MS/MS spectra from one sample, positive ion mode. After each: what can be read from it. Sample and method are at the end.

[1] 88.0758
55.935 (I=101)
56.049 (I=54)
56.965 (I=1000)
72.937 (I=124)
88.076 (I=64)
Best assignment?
Tentative composition C4H10NO+. Some main peaks are unassigned, so the spectrum may be mixed. Observed at 23 s.

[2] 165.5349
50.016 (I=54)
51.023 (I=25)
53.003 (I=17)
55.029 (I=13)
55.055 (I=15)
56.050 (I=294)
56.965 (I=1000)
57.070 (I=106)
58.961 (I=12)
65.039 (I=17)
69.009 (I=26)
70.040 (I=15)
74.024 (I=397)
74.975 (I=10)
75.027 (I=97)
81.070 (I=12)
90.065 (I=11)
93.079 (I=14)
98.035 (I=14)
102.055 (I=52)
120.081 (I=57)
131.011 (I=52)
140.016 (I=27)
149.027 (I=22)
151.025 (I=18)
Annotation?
Not annotated. Observed at 95 s.

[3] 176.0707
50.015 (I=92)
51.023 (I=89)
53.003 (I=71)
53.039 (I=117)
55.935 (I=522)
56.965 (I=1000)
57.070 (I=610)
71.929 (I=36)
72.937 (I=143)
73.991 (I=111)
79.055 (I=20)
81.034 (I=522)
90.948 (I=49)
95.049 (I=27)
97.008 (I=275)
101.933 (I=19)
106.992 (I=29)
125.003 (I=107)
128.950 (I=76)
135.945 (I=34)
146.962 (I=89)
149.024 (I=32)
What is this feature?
Small ions: 81.034 C5H5O+, 53.039 C4H5+, 51.023 C4H3+. Observed at 224 s.

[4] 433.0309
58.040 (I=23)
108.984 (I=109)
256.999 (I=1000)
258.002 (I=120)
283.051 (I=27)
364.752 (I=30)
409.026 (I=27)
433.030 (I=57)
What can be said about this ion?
Precursor loses C6H8O6 to 256.999. Tentative formulas, best first: C13H15N4O9P2+ (score 0.21, explains 86%). Observed at 335 s.

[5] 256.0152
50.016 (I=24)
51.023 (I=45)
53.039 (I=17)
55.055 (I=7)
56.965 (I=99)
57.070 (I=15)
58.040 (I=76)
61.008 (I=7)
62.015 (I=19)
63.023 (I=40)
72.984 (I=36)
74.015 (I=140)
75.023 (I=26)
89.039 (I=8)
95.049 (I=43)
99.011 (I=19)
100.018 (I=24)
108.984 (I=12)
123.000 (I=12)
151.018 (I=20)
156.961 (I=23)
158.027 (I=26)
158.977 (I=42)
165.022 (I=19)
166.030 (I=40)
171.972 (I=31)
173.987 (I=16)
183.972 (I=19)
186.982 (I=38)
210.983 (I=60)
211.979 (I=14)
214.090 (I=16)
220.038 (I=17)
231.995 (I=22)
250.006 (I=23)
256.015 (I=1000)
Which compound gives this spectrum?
Tentatively lamotrigine, Nc1nnc(-c2cccc(Cl)c2Cl)c(N)n1 (C9H7Cl2N5, [M+H]+). Class: Benzene and substituted derivatives. Observed at 373 s.
Ranked candidates for C9H7Cl2N5 [M+H]+: lamotrigine, Nc1nnc(-c2cccc(Cl)c2Cl)c(N)n1 68% | 6-(2,6-dichlorophenyl)-1,2,4-triazine-3,5-diamine, Nc1nnc(-c2c(Cl)cccc2Cl)c(N)n1 5% | 6-(2,4-dichlorophenyl)-1,2,4-triazine-3,5-diamine, Nc1nnc(-c2ccc(Cl)cc2Cl)c(N)n1 5% | other 22%
Peak formulas, by exact mass: 50.016 = C4H2+• | 51.023 = C4H3+ | 53.039 = C4H5+ | 55.055 = C4H7+ | 63.023 = C5H3+ | 72.984 = C3H2Cl+ | 165.022 = C8H6ClN2+ (loss of CH2ClN3) | 166.030 = C8H7ClN2+• | 171.972 = C7H4Cl2N+ (loss of C2H4N4) | 173.987 = C7H6Cl2N+ (loss of C2H2N4) | 186.982 = C7H5Cl2N2+ (loss of C2H3N3) | 211.979 = C8H4Cl2N3+ (loss of CH4N2) | 220.038 = C9H7ClN5+ (loss of HCl) | 256.015 = precursor

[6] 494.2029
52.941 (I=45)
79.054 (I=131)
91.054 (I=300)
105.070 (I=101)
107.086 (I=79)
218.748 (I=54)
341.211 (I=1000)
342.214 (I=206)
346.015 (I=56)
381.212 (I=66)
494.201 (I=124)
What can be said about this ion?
Small ions: 107.086 C8H11+, 105.070 C8H9+, 91.054 C7H7+, 79.054 C6H7+. Possible markers: 91.054 (benzyl or tropylium). Observed at 457 s.

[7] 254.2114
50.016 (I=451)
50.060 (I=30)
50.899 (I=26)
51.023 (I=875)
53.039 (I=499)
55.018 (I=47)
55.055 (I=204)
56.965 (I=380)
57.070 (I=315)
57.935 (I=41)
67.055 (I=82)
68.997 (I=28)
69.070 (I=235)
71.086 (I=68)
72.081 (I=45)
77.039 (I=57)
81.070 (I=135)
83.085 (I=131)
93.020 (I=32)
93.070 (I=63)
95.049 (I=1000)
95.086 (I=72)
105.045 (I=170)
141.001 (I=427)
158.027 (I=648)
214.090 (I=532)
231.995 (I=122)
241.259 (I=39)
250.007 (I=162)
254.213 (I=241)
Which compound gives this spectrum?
Tentative composition C15H28NO2+. This ion alone may not settle the call. Observed at 626 s.
Peak formulas, by exact mass: 50.016 = C4H2+• | 51.023 = C4H3+ | 53.039 = C4H5+ | 55.018 = C3H3O+ | 55.055 = C4H7+ | 57.070 = C4H9+ | 67.055 = C5H7+ | 69.070 = C5H9+ | 71.086 = C5H11+ | 72.081 = C4H10N+ | 77.039 = C6H5+ | 81.070 = C6H9+ | 83.085 = C6H11+ | 93.070 = C7H9+ | 95.049 = C6H7O+ | 95.086 = C7H11+ | 254.213 = precursor

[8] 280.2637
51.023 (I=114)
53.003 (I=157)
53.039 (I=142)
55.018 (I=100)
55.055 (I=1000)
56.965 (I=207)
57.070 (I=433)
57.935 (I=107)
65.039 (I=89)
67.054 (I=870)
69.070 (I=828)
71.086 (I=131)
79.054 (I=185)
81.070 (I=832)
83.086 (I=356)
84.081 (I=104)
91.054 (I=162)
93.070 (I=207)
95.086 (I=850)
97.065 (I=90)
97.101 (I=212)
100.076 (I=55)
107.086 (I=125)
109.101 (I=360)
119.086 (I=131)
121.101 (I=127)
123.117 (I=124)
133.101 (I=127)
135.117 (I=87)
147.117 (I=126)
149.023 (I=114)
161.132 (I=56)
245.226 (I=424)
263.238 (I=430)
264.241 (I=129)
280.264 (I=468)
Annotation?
Ion formula C18H34NO+; adduct and structure open. Observed at 725 s.
Peak formulas, by exact mass: 51.023 = C4H3+ | 53.003 = C3HO+ | 53.039 = C4H5+ | 55.018 = C3H3O+ | 55.055 = C4H7+ | 57.070 = C4H9+ | 65.039 = C5H5+ | 67.054 = C5H7+ | 69.070 = C5H9+ | 71.086 = C5H11+ | 79.054 = C6H7+ | 81.070 = C6H9+ | 83.086 = C6H11+ | 84.081 = C5H10N+ | 91.054 = C7H7+ | 93.070 = C7H9+ | 95.086 = C7H11+ | 97.065 = C6H9O+ | 97.101 = C7H13+ | 100.076 = C5H10NO+ | 107.086 = C8H11+ | 109.101 = C8H13+ | 119.086 = C9H11+ | 121.101 = C9H13+ | 123.117 = C9H15+ | 133.101 = C10H13+ | 135.117 = C10H15+ | 147.117 = C11H15+ | 245.226 = C18H29+ (loss of H2O + NH3) | 263.238 = C18H31O+ (loss of NH3) | 280.264 = precursor

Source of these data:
Species: Homo sapiens
Mass spectrometer: Q Exactive
Clinical group: first episode psychosis
Material: plasma
Title: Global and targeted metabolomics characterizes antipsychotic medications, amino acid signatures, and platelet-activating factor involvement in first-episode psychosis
